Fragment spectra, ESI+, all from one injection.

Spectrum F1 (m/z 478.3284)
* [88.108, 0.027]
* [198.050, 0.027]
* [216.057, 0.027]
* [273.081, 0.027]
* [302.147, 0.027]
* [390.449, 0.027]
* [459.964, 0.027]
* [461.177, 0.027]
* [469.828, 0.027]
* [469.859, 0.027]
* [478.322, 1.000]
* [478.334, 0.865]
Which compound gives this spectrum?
Tentative composition C24H49NO6P+. Another ion of the same compound would help confirm this. Observed at 2.9 min.

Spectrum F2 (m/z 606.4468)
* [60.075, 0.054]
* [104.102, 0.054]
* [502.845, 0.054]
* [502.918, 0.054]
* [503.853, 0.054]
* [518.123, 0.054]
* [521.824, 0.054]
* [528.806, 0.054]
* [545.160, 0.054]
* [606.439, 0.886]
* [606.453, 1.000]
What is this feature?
Tentative composition C32H65NO7P+. This scan alone may not settle the call. Observed at 6.0 min.

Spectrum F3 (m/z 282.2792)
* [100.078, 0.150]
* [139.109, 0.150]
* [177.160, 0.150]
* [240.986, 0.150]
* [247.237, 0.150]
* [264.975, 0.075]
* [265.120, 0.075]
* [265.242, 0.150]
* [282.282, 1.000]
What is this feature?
Tentative composition C18H36NO+. The call may need more than this one scan. Observed at 3.4 min.

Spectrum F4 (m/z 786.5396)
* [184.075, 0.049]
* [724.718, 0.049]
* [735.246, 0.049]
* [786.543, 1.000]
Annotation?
A weak lead: PC 38:7, C46H78NO8P, [M+H-H2O]+. Observed at 8.8 min.

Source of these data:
Organism: Homo sapiens
Preparation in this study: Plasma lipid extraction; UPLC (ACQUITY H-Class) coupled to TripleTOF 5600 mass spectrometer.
Study design: Plasma lipidomics of women with cervical intraepithelial neoplasia grades 1 and 2/3, cervical cancer, and healthy controls. The study asks how plasma lipids change along progression from normal to precancer to cancer.
Material: plasma
Data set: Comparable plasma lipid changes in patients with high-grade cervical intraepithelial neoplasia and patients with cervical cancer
